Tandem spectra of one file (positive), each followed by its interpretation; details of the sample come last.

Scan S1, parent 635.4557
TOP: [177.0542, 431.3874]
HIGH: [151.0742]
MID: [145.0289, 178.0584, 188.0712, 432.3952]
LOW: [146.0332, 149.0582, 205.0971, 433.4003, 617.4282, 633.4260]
Likely formula C37H62O8 ([M+H]+, ion C37H63O8+). A better scan would help confirm this. Confidence 0.71. tR 9.9 min.
Peak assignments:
  m/z 145.0289 C9H5O2+
  m/z 177.0542 C10H9O3+
  m/z 431.3874 C29H51O2+
  m/z 432.3952 C29H52O2+•
Candidates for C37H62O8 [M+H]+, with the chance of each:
  COc1cc(C=CC(=O)OCCCCCCCCCCCCCCCCCCCCCCCC(=O)OCC(O)CO)ccc1O (17%)
  something else (83%)

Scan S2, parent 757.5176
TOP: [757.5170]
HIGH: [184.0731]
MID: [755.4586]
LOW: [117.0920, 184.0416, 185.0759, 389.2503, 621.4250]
Tentative composition C41H75NO9P+. What was isolated is the M+1 isotope of that ion. Confidence 0.52. tR 9.9 min.

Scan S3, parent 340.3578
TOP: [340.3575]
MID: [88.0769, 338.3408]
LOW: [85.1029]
The ion is C22H46NO+. tR 10.0 min.

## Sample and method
Source given for the study: food metagenome
Mass spectrometer: maXis
Study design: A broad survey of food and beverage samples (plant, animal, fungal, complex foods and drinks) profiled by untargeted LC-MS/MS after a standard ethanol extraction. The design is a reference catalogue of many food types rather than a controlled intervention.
Extract: ethanol-water (19:1)
Setting: solid material, frozen
Method: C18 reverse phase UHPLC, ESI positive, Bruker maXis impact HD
Material: Wheat_bran_unprocessed
Food category: food_source_plant
Study: GFOP - Food - Beverage - Data set 1
Repository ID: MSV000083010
